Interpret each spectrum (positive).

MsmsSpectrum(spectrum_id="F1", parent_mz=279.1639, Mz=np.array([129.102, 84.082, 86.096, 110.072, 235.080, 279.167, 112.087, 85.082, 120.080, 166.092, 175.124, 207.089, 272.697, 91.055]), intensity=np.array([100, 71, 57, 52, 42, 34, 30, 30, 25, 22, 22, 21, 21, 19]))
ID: By mass alone: 120.080 C8H10N+, 91.055 C7H7+, 86.096 C5H12N+. Eluted at 113 s.

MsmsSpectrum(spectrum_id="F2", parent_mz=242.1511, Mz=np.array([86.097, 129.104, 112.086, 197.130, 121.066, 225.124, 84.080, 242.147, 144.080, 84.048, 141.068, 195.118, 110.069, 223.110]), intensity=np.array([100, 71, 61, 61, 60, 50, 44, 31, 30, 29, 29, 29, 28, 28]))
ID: The ion is C11H20N3O3+. This scan alone may not settle the call. Eluted at 113 s.

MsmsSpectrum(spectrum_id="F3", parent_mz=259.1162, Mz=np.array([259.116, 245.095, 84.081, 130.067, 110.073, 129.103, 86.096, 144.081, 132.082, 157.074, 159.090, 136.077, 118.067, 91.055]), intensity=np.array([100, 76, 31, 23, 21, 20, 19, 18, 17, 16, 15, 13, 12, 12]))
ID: By mass alone: 136.077 C8H10NO+, 91.055 C7H7+, 86.096 C5H12N+, 84.081 C5H10N+. Eluted at 114 s.

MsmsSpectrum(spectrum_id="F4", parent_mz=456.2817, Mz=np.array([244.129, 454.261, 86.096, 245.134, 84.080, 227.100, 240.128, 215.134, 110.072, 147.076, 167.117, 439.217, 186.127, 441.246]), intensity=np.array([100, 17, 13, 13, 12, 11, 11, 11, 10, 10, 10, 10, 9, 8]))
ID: C21H38N5O6+; most likely C21H37N5O6 as [M+H]+. No structure assigned. This scan alone may not settle the call. Eluted at 114 s.
Annotated peaks: 244.129 = C10H18N3O4+; 227.100 = C5H15N4O6+; 186.127 = C13H16N+; 167.117 = C7H13N5+•; 147.076 = C5H11N2O3+; 110.072 = C5H8N3+; 86.096 = C5H12N+; 84.080 = C5H10N+

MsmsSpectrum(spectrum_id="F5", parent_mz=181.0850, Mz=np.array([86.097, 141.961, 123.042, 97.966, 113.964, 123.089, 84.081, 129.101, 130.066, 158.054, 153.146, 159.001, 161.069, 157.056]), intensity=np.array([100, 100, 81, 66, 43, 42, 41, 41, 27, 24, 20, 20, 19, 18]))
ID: No confident match or formula. Eluted at 115 s.

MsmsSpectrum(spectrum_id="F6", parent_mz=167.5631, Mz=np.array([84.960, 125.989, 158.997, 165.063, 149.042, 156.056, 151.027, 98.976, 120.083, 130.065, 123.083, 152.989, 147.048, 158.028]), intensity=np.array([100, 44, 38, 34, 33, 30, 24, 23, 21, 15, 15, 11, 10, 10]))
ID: No annotation. Eluted at 115 s.

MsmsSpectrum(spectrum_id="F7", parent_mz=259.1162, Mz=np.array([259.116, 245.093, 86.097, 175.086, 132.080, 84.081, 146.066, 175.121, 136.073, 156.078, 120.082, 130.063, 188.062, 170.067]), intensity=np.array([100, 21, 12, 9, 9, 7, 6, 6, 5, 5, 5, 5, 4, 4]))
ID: By mass alone: 120.082 C8H10N+, 86.097 C5H12N+, 84.081 C5H10N+. Eluted at 116 s.

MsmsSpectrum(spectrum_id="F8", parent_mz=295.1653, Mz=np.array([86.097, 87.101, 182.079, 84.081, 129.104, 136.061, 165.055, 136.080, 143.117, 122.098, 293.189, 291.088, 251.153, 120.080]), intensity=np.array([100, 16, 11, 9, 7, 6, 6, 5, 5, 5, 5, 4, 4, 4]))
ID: Tentatively H-Leu-Tyr-OH, CC(C)CC(N)C(=O)NC(Cc1ccc(O)cc1)C(=O)O or a related isomer (C15H22N2O4, [M+H]+). Class: Carboxylic acids and derivatives. Eluted at 116 s.
Ranked candidates for C15H22N2O4 [M+H]+: H-Leu-Tyr-OH, CC(C)CC(N)C(=O)NC(Cc1ccc(O)cc1)C(=O)O 43%; Ile-Tyr, CCC(C)C(N)C(=O)NC(Cc1ccc(O)cc1)C(=O)O 9%; other 48%
Annotated peaks: 165.055 = C9H9O3+; 143.117 = C7H15N2O+; 136.061 = C4H10NO4+; 120.080 = C8H10N+; 86.097 = C5H12N+; 84.081 = C5H10N+

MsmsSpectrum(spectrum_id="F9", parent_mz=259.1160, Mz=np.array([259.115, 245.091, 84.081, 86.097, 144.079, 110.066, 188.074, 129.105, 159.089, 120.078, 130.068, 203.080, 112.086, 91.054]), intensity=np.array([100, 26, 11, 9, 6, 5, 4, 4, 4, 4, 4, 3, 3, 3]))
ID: By mass alone: 91.054 C7H7+, 86.097 C5H12N+, 84.081 C5H10N+. Eluted at 116 s.

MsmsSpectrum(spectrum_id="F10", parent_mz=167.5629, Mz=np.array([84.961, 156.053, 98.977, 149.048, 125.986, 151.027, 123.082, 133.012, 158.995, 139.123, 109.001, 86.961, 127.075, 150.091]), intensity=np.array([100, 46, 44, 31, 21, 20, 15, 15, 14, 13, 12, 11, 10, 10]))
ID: No annotation. Eluted at 117 s.

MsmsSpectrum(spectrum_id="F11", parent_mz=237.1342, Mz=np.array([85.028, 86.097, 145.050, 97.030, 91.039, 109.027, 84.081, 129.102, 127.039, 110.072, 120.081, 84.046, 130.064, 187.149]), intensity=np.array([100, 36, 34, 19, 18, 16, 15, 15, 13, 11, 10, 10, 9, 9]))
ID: By mass alone: 120.081 C8H10N+, 91.039 C3H7O3+, 86.097 C5H12N+, 84.081 C5H10N+. Eluted at 118 s.

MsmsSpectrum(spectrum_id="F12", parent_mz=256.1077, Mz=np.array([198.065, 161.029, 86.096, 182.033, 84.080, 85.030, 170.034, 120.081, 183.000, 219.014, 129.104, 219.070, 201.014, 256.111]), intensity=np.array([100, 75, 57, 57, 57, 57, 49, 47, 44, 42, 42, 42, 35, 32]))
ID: By mass alone: 120.081 C8H10N+, 86.096 C5H12N+, 84.080 C5H10N+. Eluted at 118 s.

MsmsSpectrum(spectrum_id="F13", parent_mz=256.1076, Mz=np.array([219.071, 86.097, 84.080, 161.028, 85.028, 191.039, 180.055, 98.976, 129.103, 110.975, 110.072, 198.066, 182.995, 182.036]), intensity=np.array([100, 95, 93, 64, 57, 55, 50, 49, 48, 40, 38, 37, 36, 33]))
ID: By mass alone: 129.103 C6H13N2O+, 86.097 C5H12N+, 85.028 C4H5O2+, 84.080 C5H10N+. Eluted at 118 s.

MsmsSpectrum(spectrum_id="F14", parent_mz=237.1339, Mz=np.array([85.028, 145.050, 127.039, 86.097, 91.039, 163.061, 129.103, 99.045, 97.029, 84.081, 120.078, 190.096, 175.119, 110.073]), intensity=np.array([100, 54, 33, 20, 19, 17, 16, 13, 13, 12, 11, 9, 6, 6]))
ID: By mass alone: 129.103 C6H13N2O+, 91.039 C3H7O3+, 86.097 C5H12N+, 84.081 C5H10N+. Eluted at 119 s.

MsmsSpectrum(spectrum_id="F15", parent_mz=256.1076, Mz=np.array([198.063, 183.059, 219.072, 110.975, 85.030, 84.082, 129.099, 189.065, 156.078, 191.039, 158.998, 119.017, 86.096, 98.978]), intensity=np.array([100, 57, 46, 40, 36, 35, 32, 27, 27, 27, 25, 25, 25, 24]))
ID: By mass alone: 86.096 C5H12N+, 84.082 C5H10N+. Eluted at 119 s.

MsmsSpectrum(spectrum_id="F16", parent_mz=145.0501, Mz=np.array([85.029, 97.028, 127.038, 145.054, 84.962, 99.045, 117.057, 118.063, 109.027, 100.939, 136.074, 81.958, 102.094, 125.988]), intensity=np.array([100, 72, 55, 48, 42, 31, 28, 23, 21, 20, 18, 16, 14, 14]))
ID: The ion is C6H9O4+. This scan alone may not settle the call. Eluted at 119 s.

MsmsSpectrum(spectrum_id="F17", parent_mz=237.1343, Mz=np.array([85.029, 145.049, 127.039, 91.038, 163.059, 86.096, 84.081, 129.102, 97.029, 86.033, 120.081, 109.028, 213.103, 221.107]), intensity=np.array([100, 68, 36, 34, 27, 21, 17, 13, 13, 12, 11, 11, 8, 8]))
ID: By mass alone: 120.081 C8H10N+, 91.038 C3H7O3+, 86.096 C5H12N+, 84.081 C5H10N+. Eluted at 120 s.

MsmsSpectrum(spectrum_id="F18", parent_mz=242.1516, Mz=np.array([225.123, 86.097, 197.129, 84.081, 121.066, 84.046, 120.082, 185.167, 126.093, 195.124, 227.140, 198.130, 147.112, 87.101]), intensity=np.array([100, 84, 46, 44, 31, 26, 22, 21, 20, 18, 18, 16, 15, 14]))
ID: Tentative composition C11H20N3O3+. Class: Carboxylic acids and derivatives. This scan alone may not settle the call. Eluted at 120 s.
Ranked candidates for C11H19N3O3 [M+H]+: CC(C)CC1NC(=O)C(CCC(N)=O)NC1=O 28%; other 72%
Annotated peaks: 225.123 = C11H17N2O3+ loss of NH3; 197.129 = C10H17N2O2+ loss of CH3NO; 126.093 = C7H12NO+; 121.066 = C8H9O+; 120.082 = C8H10N+; 86.097 = C5H12N+; 84.081 = C5H10N+

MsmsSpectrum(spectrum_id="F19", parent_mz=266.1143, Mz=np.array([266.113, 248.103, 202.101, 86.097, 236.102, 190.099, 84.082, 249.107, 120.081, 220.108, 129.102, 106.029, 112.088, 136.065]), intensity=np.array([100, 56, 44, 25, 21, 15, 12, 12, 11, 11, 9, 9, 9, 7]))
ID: C12H16N3O4+; most likely C12H15N3O4 as [M+H]+. No structure assigned. Eluted at 121 s.
Annotated peaks: 266.113 = C12H16N3O4+ (precursor); 248.103 = C12H14N3O3+ loss of H2O; 236.102 = C11H14N3O3+ loss of CH2O; 220.108 = C11H14N3O2+ loss of CH2O2; 129.102 = C6H13N2O+; 120.081 = C8H10N+; 112.088 = C5H10N3+; 106.029 = C6H4NO+; 86.097 = C5H12N+

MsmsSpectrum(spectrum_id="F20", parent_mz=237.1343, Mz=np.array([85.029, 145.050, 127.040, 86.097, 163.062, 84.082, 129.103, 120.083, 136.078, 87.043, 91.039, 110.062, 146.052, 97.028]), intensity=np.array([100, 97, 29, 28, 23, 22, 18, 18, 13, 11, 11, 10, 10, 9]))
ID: By mass alone: 129.103 C6H13N2O+, 91.039 C3H7O3+, 86.097 C5H12N+. Eluted at 121 s.

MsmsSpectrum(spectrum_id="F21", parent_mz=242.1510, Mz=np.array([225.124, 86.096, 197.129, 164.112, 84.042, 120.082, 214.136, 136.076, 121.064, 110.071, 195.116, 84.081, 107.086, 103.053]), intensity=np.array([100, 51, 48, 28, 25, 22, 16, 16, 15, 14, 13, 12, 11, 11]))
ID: Tentative composition C11H20N3O3+. Eluted at 121 s.
Annotated peaks: 225.124 = C11H17N2O3+ loss of NH3; 197.129 = C10H17N2O2+ loss of CH3NO; 136.076 = C8H10NO+; 120.082 = C8H10N+; 110.071 = C5H8N3+; 107.086 = C8H11+; 86.096 = C5H12N+; 84.081 = C5H10N+

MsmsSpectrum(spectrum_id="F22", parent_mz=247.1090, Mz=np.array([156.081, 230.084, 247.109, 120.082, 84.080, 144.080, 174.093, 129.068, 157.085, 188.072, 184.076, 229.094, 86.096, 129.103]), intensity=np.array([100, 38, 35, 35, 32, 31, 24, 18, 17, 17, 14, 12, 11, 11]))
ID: C13H15N2O3+; most likely C13H14N2O3 as [M+H]+. No structure assigned. Eluted at 123 s.
Ranked candidates for C13H14N2O3 [M+H]+: O=C(O)C1Cc2c([nH]c3ccccc23)C(CO)N1 43%; 2-amino-5-(1H-indol-3-yl)-4-oxopentanoic acid, NC(CC(=O)Cc1c[nH]c2ccccc12)C(=O)O 4%; other 53%
Annotated peaks: 247.109 = C13H15N2O3+ (precursor); 188.072 = C11H10NO2+ loss of C2H5NO; 184.076 = C12H10NO+ loss of CH5NO2; 156.081 = C11H10N+ loss of C2H5NO3; 120.082 = C8H10N+; 84.080 = C5H10N+

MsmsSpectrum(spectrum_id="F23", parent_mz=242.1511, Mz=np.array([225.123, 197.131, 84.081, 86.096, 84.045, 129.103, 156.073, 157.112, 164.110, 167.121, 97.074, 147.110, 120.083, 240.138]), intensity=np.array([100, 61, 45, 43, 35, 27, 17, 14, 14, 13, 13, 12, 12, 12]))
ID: The ion is C11H20N3O3+. This scan alone may not settle the call. Eluted at 123 s.
Ranked candidates for C11H19N3O3 [M+H]+: CC(C)CC1NC(=O)C(CCC(N)=O)NC1=O 28%; other 72%
Annotated peaks: 225.123 = C11H17N2O3+ loss of NH3; 129.103 = C6H13N2O+; 86.096 = C5H12N+; 84.081 = C5H10N+; 84.045 = C4H6NO+

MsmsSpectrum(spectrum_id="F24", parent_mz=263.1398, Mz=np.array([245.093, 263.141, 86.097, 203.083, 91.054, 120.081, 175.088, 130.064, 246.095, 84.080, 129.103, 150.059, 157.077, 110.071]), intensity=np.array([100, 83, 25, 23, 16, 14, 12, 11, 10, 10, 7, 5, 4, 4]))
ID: The ion is C14H19N2O3+. This scan alone may not settle the call. Eluted at 123 s.

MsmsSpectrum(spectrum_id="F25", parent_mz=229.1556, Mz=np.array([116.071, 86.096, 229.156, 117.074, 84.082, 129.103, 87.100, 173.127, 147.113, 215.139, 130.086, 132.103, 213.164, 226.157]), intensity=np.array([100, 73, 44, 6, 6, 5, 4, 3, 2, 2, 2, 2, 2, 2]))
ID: Tentatively H-Ile-Pro-OH, CCC(C)C(N)C(=O)N1CCCC1C(=O)O or a related isomer (C11H20N2O3, [M+H]+). Class: Carboxylic acids and derivatives. Eluted at 124 s.
Ranked candidates for C11H20N2O3 [M+H]+: H-Ile-Pro-OH, CCC(C)C(N)C(=O)N1CCCC1C(=O)O 18%; Leucylproline, CC(C)CC(N)C(=O)N1CCCC1C(=O)O 14%; other 68%
Annotated peaks: 229.156 = C11H21N2O3+ (precursor); 129.103 = C6H13N2O+; 116.071 = C5H10NO2+; 86.096 = C5H12N+

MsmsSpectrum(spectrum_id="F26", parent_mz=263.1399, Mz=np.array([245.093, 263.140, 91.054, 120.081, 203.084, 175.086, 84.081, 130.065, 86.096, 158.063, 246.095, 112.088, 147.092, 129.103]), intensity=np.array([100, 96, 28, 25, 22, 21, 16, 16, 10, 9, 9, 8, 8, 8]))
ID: The ion is C14H19N2O3+. This scan alone may not settle the call. Eluted at 124 s.

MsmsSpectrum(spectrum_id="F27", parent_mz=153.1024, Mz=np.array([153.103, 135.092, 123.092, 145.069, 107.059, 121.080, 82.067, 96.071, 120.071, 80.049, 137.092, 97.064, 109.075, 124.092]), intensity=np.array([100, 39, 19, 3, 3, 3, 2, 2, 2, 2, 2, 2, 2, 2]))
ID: C8H13N2O+; most likely C8H12N2O as [M+H]+. No structure assigned. Class: Diazines. This scan alone may not settle the call. Eluted at 125 s.
Ranked candidates for C8H12N2O [M+H]+: 2-(3,6-dimethylpyrazin-2-yl)ethanol, Cc1cnc(C)c(CCO)n1 18%; Cc1cnc(CCO)c(C)n1 (in silico) 5%; 2-(5,6-dimethylpyrazin-2-yl)ethanol, Cc1ncc(CCO)nc1C 3%; other 74%
Annotated peaks: 153.103 = C8H13N2O+ (precursor); 135.092 = C8H11N2+ loss of H2O; 123.092 = C7H11N2+ loss of CH2O; 80.049 = C5H6N+ loss of C3H7NO

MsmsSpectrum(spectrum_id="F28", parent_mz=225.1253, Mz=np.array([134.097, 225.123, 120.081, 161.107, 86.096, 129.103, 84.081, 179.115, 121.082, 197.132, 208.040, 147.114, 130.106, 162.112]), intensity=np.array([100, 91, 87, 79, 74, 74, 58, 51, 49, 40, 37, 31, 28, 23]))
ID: Tentative composition C11H17N2O3+. Eluted at 125 s.
Annotated peaks: 225.123 = C11H17N2O3+ (precursor); 161.107 = C10H13N2+ loss of CH2O2 + H2O; 134.097 = C9H12N+ loss of C2H5NO3; 129.103 = C6H13N2O+ loss of C5H4O2; 120.081 = C8H10N+; 86.096 = C5H12N+; 84.081 = C5H10N+

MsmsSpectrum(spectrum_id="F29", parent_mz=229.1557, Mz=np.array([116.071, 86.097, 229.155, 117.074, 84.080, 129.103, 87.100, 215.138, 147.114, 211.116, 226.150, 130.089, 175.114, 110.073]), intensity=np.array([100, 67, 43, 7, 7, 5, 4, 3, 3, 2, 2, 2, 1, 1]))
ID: Tentatively H-Ile-Pro-OH, CCC(C)C(N)C(=O)N1CCCC1C(=O)O or a related isomer (C11H20N2O3, [M+H]+). Class: Carboxylic acids and derivatives. Eluted at 125 s.
Ranked candidates for C11H20N2O3 [M+H]+: H-Ile-Pro-OH, CCC(C)C(N)C(=O)N1CCCC1C(=O)O 18%; Leucylproline, CC(C)CC(N)C(=O)N1CCCC1C(=O)O 14%; other 68%
Annotated peaks: 229.155 = C11H21N2O3+ (precursor); 129.103 = C6H13N2O+; 116.071 = C5H10NO2+; 86.097 = C5H12N+; 84.080 = C5H10N+

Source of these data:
Species: Gordonibacter sp.
Instrument: maXis
Study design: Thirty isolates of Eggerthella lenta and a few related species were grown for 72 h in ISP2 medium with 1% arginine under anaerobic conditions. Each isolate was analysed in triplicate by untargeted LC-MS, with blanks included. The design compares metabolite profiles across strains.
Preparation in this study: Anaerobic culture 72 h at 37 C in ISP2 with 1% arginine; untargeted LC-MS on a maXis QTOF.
Strain: 28C
Time: 72 h
Method: maXis
Setting: anaerobic, 37 C
Medium: ISP2 with 1% arginine
Project: UCSF E lenta cultures of 30 isolates
